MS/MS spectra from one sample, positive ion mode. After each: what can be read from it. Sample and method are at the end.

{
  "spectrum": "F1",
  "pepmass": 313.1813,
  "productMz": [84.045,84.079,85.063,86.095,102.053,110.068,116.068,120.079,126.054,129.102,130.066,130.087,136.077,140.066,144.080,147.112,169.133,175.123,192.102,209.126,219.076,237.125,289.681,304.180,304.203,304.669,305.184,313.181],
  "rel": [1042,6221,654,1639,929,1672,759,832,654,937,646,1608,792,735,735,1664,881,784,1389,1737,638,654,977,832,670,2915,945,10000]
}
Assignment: Low-mass fragments fit 102.053 C4H8NO2+, 86.095 C5H12N+, 84.079 C5H10N+, 84.045 C4H6NO+. Often a marker: 86.095 (leucine or isoleucine immonium), 84.079 (lysine or pipecolate immonium), 84.045 (glutamate or glutamine fragment); isomers are possible. Observed at 2.0 min.

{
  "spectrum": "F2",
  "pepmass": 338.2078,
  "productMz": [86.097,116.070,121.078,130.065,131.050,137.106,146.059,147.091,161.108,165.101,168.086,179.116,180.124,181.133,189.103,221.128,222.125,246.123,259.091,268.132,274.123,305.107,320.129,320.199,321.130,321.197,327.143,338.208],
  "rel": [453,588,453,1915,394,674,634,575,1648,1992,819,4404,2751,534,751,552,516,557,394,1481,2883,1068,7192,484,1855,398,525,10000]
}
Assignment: Low-mass fragments fit 116.070 C5H10NO2+, 86.097 C5H12N+. Observed at 3.1 min.

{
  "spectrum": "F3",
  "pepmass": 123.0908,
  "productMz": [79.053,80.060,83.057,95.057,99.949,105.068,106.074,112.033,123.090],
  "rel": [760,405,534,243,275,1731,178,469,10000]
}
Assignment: Ion formula probably C7H11N2+. A better scan would help confirm this. Observed at 3.6 min.

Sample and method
Organism or sample type: Hafnia alvei
MS platform: maXis 4G
Material: culture supernatant
Medium: tryptic soy broth
Extract: solid-phase extraction, methanol eluate
Project: AMG Bloom Attack
